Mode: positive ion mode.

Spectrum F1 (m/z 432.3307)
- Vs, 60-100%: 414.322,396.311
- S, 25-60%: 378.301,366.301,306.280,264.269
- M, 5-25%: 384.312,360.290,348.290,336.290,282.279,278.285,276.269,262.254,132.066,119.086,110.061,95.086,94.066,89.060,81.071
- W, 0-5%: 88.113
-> Losses from the precursor: H2O to 414.322, 2 H2O to 396.311, 3 H2O to 378.301. Ion C23H46NO6+, likely [M+H]+ of C23H45NO6; structure open. RT 509 s.

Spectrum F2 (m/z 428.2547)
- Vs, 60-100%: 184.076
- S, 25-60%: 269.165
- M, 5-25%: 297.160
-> Candidate ion formulas, none certain: C24H34N3O4+, score 0.81; C20H40NNaO5P+, score 0.12. Top candidate: [M+H]+ of C24H33N3O4. RT 515 s.

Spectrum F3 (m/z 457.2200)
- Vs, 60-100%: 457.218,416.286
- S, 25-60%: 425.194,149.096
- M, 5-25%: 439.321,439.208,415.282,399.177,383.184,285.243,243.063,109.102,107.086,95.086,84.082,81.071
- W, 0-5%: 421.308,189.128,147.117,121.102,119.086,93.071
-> Losses from the precursor: CH4O to 425.194. Tentative composition C24H34NaO7+. RT 516 s.

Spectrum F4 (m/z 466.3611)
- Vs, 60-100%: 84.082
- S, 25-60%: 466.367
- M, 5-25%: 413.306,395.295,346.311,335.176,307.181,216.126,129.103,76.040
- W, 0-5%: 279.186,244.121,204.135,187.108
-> Small ions: 129.103 C6H13N2O+, 84.082 C5H10N+, 76.040 C2H6NO2+. RT 522 s.

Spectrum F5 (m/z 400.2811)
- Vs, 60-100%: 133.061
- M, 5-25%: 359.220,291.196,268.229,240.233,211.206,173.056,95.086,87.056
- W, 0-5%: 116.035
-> [M+H]+ of C20H37N3O5; a weak lead is CCCCCCCCCCCCCC(=O)NCC(=O)NC(CC(N)=O)C(=O)O or something close to it. Class: Carboxylic acids and derivatives. RT 526 s.
Possible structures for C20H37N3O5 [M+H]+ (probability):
  CCCCCCCCCCCCCC(=O)NCC(=O)NC(CC(N)=O)C(=O)O (65%)
  other (35%)

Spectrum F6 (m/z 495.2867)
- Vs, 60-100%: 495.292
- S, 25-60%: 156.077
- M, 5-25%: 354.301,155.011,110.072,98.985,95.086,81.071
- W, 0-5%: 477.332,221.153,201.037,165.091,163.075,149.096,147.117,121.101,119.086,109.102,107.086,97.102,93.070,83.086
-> Small ions: 156.077 C6H10N3O2+, 95.086 C7H11+, 81.071 C6H9+. RT 531 s.

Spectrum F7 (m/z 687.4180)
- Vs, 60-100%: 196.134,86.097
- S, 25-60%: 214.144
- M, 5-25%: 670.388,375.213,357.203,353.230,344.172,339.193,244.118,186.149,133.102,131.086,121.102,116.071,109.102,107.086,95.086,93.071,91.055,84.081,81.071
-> Ion C33H59N4O11+, likely [M+NH4]+ of C33H55N3O11; structure open. RT 543 s.
Possible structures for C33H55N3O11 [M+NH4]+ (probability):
  CC(C)C1OC(=O)C(C(C)C)N(C)C(=O)C(C(C)C)OC(=O)C(C(C)C(=O)O)N(C)C(=O)C(C(C)C)OC(=O)C(C(C)C)N(C)C1=O (in silico) (20%)
  CC(C)C1OC(=O)C(C(C)C)N(C)C(=O)C(C(C)C)OC(=O)C(C(C)C)N(C)C(=O)C(C(C)C(=O)O)OC(=O)C(C(C)C)N(C)C1=O (in silico) (3%)
  other (77%)

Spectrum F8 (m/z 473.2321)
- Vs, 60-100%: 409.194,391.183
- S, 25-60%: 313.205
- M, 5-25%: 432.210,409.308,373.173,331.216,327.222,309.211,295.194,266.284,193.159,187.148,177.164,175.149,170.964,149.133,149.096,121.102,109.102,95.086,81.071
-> Small ions: 121.102 C9H13+, 109.102 C8H13+, 95.086 C7H11+. Candidate ion formulas, none certain: C22H37N2O7S+, score 0.12. RT 547 s.

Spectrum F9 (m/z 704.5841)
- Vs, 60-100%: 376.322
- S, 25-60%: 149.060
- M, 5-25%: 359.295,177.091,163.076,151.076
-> Candidate ion formulas, none certain: C43H78NO6+, score 0.89. Top candidate: [M+NH4]+ of C43H74O6. RT 554 s.

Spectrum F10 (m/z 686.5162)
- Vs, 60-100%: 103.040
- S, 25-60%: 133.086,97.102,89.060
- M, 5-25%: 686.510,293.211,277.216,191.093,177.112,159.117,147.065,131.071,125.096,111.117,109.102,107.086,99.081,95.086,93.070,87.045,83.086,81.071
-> Small ions: 103.040 C4H7O3+, 97.102 C7H13+, 89.060 C4H9O2+. RT 565 s.

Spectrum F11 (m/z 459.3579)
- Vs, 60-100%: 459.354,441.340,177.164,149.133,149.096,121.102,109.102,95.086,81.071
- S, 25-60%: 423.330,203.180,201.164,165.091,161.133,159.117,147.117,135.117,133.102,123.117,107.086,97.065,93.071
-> Small ions: 121.102 C9H13+, 109.102 C8H13+, 95.086 C7H11+. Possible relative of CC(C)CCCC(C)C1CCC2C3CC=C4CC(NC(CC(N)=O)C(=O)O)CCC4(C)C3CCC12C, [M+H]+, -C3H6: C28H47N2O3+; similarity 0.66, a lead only. RT 572 s.

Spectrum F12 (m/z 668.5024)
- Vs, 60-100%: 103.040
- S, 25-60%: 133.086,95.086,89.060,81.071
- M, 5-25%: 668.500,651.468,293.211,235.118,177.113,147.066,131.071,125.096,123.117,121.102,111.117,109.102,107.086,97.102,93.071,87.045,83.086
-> Small ions: 133.086 C6H13O3+, 103.040 C4H7O3+, 89.060 C4H9O2+. RT 576 s.

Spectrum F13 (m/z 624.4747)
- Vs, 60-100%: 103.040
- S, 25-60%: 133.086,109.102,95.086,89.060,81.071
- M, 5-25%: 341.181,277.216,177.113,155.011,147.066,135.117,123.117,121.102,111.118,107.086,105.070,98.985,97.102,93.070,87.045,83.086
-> Small ions: 103.040 C4H7O3+, 95.086 C7H11+, 89.060 C4H9O2+. RT 577 s.

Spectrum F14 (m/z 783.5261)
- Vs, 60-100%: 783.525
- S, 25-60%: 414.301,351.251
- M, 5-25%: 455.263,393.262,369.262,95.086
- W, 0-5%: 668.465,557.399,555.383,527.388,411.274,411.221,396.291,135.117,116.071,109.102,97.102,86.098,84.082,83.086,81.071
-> Small ions: 116.071 C5H10NO2+, 95.086 C7H11+. RT 577 s.

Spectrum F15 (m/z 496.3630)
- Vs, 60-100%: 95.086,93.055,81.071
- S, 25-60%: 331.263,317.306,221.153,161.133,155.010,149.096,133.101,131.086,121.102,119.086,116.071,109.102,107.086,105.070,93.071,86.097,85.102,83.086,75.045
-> Tentative composition C28H50NO6+. Another ion of the same compound would help confirm this. RT 582 s.

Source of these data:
Source: Mus musculus
MS platform: Q Exactive
Study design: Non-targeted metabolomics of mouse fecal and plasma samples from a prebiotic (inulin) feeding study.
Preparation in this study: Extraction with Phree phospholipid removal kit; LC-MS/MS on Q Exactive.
Extract: Phree phospholipid removal kit
Material: feces
Treatment: inulin prebiotic
Data set: Plasma and Fecal Samples
MassIVE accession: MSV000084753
